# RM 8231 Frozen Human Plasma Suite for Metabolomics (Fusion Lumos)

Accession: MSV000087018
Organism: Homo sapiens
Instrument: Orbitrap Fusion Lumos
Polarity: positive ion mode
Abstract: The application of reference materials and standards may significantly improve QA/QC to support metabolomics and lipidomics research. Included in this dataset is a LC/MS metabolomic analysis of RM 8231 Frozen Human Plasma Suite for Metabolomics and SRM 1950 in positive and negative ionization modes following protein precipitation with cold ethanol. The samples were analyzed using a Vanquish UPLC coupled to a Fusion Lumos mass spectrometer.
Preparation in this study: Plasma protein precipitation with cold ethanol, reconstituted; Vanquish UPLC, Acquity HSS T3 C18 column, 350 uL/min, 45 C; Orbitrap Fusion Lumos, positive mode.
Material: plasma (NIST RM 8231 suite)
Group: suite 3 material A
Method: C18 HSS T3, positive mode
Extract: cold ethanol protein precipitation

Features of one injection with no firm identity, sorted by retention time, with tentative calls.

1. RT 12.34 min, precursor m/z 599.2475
313.272	999
57.069	994	C4H9+
95.085	840	C7H11+
71.085	686	C5H11+
81.069	648	C6H9+
67.054	592	C5H7+
91.053	584	C7H7+
119.085	455	C9H11+
85.100	427	C6H13+
299.138	392	C17H19N2O3+
109.100	356	C8H13+
93.069	356	C7H9+
83.085	348	C6H11+
79.053	345	C6H7+
105.069	331	C8H9+
69.069	320	C5H9+
133.100	273	C10H13+
55.054	227	C4H7+
203.178	224	C15H23+
599.250	201	C33H35N4O7+ precursor
313.117	174	C17H17N2O4+
325.117	156	C18H17N2O4+
123.116	154	C9H15+
131.084	153	C10H11+
107.085	144	C8H11+
121.100	142	C9H13+
117.069	141	C9H9+
239.236	140
Call: C33H35N4O7+; most likely C33H34N4O7 as [M+H]+. No structure assigned. Class: Tetrapyrroles and derivatives. A better scan would help confirm this.

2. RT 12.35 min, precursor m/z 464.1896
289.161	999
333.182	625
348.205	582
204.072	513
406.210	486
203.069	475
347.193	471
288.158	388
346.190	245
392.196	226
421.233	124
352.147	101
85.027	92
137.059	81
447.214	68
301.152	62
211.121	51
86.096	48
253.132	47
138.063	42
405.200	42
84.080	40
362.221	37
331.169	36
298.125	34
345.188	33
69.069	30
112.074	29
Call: Tentative composition C23H30NO9+. Much of the strong signal is not assigned to this ion.

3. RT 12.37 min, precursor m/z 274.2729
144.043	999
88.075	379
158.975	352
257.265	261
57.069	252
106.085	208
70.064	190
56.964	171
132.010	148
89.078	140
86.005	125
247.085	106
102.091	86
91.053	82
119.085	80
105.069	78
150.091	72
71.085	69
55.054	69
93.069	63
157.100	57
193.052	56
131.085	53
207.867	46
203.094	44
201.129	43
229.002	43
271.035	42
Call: Ion formula C16H36NO2+; adduct and structure open.
